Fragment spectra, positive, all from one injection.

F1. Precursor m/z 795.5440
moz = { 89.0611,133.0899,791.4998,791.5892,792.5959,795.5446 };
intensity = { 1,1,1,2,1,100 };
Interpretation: Tentative composition C39H80NaO14+. This ion alone may not settle the call. Observed at 6.6 min.

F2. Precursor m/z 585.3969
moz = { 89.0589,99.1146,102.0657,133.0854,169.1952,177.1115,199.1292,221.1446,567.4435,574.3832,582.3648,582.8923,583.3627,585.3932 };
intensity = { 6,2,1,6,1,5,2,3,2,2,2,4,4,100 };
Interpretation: Tentative composition C30H58NaO9+. This spectrum alone may not be enough to confirm it. Observed at 6.6 min.

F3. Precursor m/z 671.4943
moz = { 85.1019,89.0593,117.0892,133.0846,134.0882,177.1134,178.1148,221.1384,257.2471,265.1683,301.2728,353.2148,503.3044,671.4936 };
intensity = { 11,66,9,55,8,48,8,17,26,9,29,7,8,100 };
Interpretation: Ion C34H71O12+, likely [M+H]+ of C34H70O12; structure open. This scan alone may not settle the call. Estimated probability 0.76. Observed at 6.4 min.
Possible structures for C34H70O12 [M+H]+ (probability): CCCCCCCCCCCCOCCOCCOCCOCCOCCOCCOCCOCCOCCOCCOCCO 0.31 | CCCCCCCOCCOCCOCCOCCOCCOCCOCCOCCOCCOCCOCCOCCCCC 0.07 | not listed 0.62

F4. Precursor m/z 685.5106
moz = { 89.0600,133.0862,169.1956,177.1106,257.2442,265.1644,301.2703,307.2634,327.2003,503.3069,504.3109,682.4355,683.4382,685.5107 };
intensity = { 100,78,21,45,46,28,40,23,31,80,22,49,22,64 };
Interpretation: Ion C35H73O12+, likely [M+H]+ of C35H72O12; structure open. This scan alone may not settle the call. Estimated probability 0.78. Observed at 6.6 min.
Possible structures for C35H72O12 [M+H]+ (probability): CCCCCCCCCCOCC(C)OCC(C)OCC(C)OCCOCCOCCOCCOCCOCCOCCOCCO (in silico) 0.15 | not listed 0.85

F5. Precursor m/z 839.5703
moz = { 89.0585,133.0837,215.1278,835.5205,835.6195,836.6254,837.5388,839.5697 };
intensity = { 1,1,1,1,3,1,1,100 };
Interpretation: Tentative composition C41H84NaO15+. This ion alone may not settle the call. Observed at 6.5 min.

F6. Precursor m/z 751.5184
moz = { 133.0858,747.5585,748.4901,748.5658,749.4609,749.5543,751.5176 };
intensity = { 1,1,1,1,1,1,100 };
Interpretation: Tentative composition C37H76NaO13+. This ion alone may not settle the call. Observed at 6.6 min.

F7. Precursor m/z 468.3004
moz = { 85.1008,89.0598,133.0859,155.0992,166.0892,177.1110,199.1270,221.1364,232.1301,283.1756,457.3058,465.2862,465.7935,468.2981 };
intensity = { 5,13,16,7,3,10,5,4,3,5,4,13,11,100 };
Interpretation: Fragments with one fitting formula: 89.0598 C4H9O2+, 85.1008 C6H13+. Observed at 6.3 min.

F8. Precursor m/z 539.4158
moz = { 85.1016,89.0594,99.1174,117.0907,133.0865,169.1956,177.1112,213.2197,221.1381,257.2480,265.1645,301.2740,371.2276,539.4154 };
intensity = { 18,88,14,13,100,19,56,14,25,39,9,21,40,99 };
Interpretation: Peaks explained: 371.2276 C16H35O9+, 301.2740 C18H37O3+, 257.2480 C16H33O2+, 221.1381 C10H21O5+, 169.1956 C12H25+, 89.0594 C4H9O2+. [M+H]+ of C28H58O9; a weak lead is Octaethylene glycol monododecyl ether, CCCCCCCCCCCCOCCOCCOCCOCCOCCOCCOCCOCCO or something close to it. Class: Organooxygen compounds. Estimated probability 0.51. Observed at 6.4 min.
Possible structures for C28H58O9 [M+H]+ (probability): Octaethylene glycol monododecyl ether, CCCCCCCCCCCCOCCOCCOCCOCCOCCOCCOCCOCCO 0.51 | not listed 0.49

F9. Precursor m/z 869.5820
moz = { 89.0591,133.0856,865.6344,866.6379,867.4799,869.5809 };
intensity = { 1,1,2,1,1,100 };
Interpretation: Tentative composition C42H86NaO16+. This ion alone may not settle the call. Observed at 6.3 min.

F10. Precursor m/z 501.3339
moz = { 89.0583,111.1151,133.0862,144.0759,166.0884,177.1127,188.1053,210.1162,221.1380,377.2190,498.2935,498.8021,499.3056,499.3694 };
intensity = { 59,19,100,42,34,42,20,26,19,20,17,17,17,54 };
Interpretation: Not annotated. Observed at 6.3 min.

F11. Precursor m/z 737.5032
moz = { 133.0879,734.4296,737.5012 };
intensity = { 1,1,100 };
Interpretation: Tentative composition C36H74NaO13+. This ion alone may not settle the call. Observed at 6.4 min.

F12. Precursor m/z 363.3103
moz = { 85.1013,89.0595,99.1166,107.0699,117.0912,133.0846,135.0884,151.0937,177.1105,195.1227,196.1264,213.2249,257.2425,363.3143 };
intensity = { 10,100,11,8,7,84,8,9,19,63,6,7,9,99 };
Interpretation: Fragments with one fitting formula: 117.0912 C6H13O2+, 107.0699 C4H11O3+, 99.1166 C7H15+, 89.0595 C4H9O2+, 85.1013 C6H13+. Observed at 6.5 min.

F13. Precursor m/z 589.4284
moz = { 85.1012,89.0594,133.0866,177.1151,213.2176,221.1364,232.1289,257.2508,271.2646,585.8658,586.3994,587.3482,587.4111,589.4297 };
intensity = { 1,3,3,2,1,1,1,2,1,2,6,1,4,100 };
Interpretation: Peaks explained: 89.0594 C4H9O2+, 85.1012 C6H13+. Ion C30H62NaO9+, likely [M+Na]+ of C30H62O9; structure open. Observed at 6.6 min.

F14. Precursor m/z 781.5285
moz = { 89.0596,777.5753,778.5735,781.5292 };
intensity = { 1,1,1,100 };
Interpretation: Tentative composition C38H78NaO14+. This ion alone may not settle the call. Observed at 6.4 min.

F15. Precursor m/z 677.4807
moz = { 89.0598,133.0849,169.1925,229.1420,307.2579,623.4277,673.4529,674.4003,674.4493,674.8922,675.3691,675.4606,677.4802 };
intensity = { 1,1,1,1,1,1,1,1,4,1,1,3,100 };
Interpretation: Composition C34H70NaO11+; not identified further. This ion alone may not settle the call. Observed at 6.6 min.

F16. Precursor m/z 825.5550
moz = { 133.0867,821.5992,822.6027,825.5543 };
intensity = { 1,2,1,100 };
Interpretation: Tentative composition C40H82NaO15+. This ion alone may not settle the call. Observed at 6.4 min.

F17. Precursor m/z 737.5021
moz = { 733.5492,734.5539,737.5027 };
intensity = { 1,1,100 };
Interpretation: Tentative composition C36H74NaO13+. This scan alone may not settle the call. Observed at 6.3 min.

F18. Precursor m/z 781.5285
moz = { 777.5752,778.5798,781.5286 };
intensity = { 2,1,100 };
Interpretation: Tentative composition C38H78NaO14+. This ion alone may not settle the call. Observed at 6.3 min.

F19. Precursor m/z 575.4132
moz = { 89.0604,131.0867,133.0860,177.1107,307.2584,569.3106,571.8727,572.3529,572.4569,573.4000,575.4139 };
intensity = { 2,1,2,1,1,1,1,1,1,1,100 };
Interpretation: Tentative composition C29H60NaO9+. This scan alone may not settle the call. Observed at 6.6 min.

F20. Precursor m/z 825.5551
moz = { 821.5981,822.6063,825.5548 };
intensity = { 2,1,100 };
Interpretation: Tentative composition C40H82NaO15+. This ion alone may not settle the call. Observed at 6.3 min.

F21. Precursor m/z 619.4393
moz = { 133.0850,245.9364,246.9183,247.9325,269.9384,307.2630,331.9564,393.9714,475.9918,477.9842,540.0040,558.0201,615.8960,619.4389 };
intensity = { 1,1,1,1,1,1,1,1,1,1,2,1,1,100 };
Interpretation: Composition C31H64NaO10+; not identified further. This ion alone may not settle the call. Observed at 6.6 min.

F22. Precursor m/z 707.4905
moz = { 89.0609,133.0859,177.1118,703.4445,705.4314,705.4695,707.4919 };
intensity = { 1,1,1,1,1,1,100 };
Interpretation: Tentative composition C35H72NaO12+. This ion alone may not settle the call. Observed at 6.6 min.

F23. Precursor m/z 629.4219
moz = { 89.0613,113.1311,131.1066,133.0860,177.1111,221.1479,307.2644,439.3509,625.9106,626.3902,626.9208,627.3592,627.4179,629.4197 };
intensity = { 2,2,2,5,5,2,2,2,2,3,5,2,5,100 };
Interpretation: Fragments with one fitting formula: 131.1066 C7H15O2+. Observed at 6.5 min.

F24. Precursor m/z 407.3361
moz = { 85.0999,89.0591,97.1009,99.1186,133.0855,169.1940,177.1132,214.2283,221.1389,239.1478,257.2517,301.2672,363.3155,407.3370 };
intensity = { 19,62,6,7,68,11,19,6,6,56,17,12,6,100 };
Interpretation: [M+H]+ of C22H46O6; a weak lead is Laureth-5, CCCCCCCCCCCCOCCOCCOCCOCCOCCO or something close to it. This scan alone may not settle the call. Estimated probability 0.59. Observed at 6.5 min.
Possible structures for C22H46O6 [M+H]+ (probability): Laureth-5, CCCCCCCCCCCCOCCOCCOCCOCCOCCO 0.36 | CCCCCCCCCC(C)COCCOCCOCCOCCOCCO 0.05 | CCCCCCCCC(C)CCOCCOCCOCCOCCOCCO 0.04 | CCCCCCCC(C)CCCOCCOCCOCCOCCOCCO 0.04 | CCCCCCCCCCC(C)OCCOCCOCCOCCOCCO 0.04 | not listed 0.47

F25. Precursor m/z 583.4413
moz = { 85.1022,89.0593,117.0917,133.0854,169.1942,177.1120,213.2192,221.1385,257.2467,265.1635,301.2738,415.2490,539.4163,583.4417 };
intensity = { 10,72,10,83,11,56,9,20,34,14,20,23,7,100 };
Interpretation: [M+H]+ of C30H62O10; a weak lead is Polidocanol, CCCCCCCCCCCCOCCOCCOCCOCCOCCOCCOCCOCCOCCO or something close to it. Estimated probability 0.58. Observed at 6.4 min.
Possible structures for C30H62O10 [M+H]+ (probability): Polidocanol, CCCCCCCCCCCCOCCOCCOCCOCCOCCOCCOCCOCCOCCO 0.58 | not listed 0.42

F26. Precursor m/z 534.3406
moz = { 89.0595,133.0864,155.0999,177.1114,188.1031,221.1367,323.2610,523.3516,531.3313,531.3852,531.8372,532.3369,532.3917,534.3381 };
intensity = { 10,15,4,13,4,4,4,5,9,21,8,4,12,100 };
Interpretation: Fragments with one fitting formula: 89.0595 C4H9O2+. Observed at 6.3 min.

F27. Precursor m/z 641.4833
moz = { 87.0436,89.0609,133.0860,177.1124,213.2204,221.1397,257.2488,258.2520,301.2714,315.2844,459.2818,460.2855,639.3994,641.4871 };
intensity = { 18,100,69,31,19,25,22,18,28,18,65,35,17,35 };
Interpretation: Composition C33H69O11+; not identified further. This scan alone may not settle the call. Observed at 6.6 min.

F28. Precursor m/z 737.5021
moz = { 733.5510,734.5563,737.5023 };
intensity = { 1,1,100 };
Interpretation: Tentative composition C36H74NaO13+. This scan alone may not settle the call. Observed at 6.4 min.

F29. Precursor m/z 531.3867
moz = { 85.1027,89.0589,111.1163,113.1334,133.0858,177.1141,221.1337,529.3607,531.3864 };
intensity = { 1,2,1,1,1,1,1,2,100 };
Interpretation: Tentative composition C27H56NaO8+. This scan alone may not settle the call. Observed at 6.6 min.
